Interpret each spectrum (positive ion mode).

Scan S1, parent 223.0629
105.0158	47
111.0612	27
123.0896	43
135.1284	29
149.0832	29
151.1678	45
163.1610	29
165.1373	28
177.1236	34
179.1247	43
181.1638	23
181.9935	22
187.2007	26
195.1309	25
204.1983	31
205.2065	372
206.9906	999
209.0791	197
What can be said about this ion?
Likely siloxane background ion. This scan alone may not settle the call. (p = 0.93). Retention time: 16.7 min.

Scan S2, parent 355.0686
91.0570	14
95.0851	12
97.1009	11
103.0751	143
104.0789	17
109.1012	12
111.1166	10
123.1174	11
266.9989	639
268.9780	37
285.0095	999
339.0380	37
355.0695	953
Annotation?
Likely siloxane background ion. (p = 0.95). Retention time: 16.7 min.

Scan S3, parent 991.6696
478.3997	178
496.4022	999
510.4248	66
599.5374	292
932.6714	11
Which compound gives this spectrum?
The ion is C48H101N2O14P2+. This scan alone may not settle the call. (p = 0.97). Retention time: 18.8 min.

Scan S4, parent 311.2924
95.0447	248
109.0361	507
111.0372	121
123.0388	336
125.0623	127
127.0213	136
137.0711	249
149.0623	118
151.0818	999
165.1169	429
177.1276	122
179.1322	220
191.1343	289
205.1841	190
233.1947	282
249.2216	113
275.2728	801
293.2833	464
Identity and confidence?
Neutral losses: H2O to 293.2833, 2 H2O to 275.2728. Tentative composition C20H39O2+. Some main peaks are unassigned, so the spectrum may be mixed. Retention time: 18.5 min.

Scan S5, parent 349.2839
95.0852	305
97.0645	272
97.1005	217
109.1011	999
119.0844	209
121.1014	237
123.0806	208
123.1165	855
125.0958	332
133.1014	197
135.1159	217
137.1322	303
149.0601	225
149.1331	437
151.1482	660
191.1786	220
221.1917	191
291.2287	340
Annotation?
The ion is C21H37N2O2+. This scan alone may not settle the call. (p = 0.90). Retention time: 18.1 min.
Possible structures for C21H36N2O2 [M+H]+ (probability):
CCCCCCCC(CCC1(N=C=O)CC(C)CC(C)(C)C1)N=C=O: 0.14
other: 0.86

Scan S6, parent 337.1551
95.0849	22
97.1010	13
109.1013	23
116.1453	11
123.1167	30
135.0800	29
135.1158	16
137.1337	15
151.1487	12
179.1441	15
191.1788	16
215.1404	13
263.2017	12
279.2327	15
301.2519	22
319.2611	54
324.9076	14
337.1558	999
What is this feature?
Fragments with one fitting formula: 151.1487 C11H19+, 123.1167 C9H15+, 109.1013 C8H13+, 97.1010 C7H13+, 95.0849 C7H11+. Retention time: 17.1 min.

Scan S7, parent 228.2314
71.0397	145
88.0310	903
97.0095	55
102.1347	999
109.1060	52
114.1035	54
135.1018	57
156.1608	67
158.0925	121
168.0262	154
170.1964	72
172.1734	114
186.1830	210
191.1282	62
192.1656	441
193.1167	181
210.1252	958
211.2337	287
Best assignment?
Tentative composition C14H30NO+. The call may need more than this one scan. Some main peaks are unassigned, so the spectrum may be mixed. Retention time: 17.9 min.

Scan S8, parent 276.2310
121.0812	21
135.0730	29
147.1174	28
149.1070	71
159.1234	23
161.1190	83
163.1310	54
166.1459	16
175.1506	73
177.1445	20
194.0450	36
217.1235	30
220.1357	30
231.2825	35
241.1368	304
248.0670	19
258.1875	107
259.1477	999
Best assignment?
The ion is C18H30NO+. This scan alone may not settle the call. Some main peaks are unassigned, so the spectrum may be mixed. Retention time: 17.7 min.

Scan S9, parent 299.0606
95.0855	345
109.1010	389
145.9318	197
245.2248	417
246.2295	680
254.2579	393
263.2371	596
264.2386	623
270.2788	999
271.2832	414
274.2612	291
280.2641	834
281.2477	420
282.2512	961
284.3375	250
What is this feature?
Fragments with one fitting formula: 95.0855 C7H11+. Retention time: 16.6 min.

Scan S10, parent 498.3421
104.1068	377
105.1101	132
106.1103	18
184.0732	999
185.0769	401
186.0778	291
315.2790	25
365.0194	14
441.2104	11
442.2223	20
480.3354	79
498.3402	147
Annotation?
Tentative composition C24H51NO7P+. What was isolated is the M+2 isotope of that ion. (p = 0.52). Retention time: 18.6 min.

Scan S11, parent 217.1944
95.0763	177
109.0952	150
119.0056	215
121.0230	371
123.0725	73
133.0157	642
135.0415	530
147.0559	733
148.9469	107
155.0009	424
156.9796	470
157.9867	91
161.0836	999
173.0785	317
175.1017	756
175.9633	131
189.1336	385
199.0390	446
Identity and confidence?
The ion is C16H25+. This scan alone may not settle the call. Some main peaks are unassigned, so the spectrum may be mixed. Retention time: 17.0 min.

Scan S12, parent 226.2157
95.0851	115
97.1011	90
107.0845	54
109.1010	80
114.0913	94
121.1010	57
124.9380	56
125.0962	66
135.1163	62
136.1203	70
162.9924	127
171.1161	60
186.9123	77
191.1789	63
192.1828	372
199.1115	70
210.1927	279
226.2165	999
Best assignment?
Neutral losses: H2O + NH3 to 191.1789. The ion is C14H28NO+. This scan alone may not settle the call. Retention time: 17.0 min.

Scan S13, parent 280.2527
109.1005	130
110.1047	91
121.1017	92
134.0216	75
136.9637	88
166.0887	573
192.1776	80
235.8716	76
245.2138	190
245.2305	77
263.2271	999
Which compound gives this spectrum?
Neutral losses: NH3 to 263.2271. Retention time: 18.3 min.

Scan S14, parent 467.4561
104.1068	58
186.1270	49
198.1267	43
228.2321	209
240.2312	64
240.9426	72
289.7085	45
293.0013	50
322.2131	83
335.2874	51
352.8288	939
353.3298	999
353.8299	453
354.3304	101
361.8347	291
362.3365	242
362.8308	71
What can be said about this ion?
Main product ions: 240.2312 C15H30NO+, 228.2321 C14H30NO+, 104.1068 C5H14NO+. [M+H]+ of C29H58N2O2; a weak lead is N-[(tetradecanoylamino)methyl]tetradecanamide, CCCCCCCCCCCCCC(=O)NCNC(=O)CCCCCCCCCCCCC or something close to it. Retention time: 18.4 min.

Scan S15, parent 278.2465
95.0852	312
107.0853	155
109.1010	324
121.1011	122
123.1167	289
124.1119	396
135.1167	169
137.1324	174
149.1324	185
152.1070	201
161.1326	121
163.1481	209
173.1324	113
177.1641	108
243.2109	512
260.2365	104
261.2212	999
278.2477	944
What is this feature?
Neutral losses: NH3 to 261.2212, H2O to 260.2365, H2O + NH3 to 243.2109. Peaks explained: 261.2212 C18H29O+, 243.2109 C18H27+, 124.1119 C8H14N+, 109.1010 C8H13+. Tentatively the lipid FA 18:3 amide (C18H31NO, [M+H]+). (p = 0.66). Retention time: 17.7 min.

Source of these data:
Source: Homo sapiens
MS platform: LTQ Orbitrap Velos
Treatment: MERS-CoV delta35 mutant infection
Time: 7 hours
Material: Calu-3 2B4 cells
Method: lipidomics, positive mode
Data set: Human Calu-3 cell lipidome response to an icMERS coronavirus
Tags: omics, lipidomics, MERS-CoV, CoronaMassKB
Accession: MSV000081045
